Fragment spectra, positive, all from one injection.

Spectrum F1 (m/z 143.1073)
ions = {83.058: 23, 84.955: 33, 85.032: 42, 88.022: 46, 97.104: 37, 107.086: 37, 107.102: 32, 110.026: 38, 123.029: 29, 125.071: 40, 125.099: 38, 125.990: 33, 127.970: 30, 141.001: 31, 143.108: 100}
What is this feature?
Ion formula probably C8H15O2+. Some main peaks are unassigned, so the spectrum may be mixed. RT 51 s.

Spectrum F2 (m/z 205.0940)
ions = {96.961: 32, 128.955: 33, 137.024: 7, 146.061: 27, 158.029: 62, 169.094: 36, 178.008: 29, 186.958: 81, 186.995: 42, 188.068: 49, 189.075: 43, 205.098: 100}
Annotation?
Ion formula probably C11H13N2O2+. This scan alone may not settle the call. Some main peaks are unassigned, so the spectrum may be mixed. RT 71 s.

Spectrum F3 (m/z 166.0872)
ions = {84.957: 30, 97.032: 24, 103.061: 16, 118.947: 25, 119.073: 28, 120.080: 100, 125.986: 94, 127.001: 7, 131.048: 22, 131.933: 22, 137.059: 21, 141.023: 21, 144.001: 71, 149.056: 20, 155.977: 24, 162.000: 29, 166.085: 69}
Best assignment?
Ion C9H12NO2+, likely [M+H]+ of C9H11NO2; structure open. Some main peaks are unassigned, so the spectrum may be mixed. RT 47 s.

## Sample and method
Organism: Homo sapiens
MS platform: maXis
Time: 4 months after first collection (Time2)
Method: maXis Impact, ESI positive
Material: phone surface swab
Extract: ethanol-water (1:1)
Project: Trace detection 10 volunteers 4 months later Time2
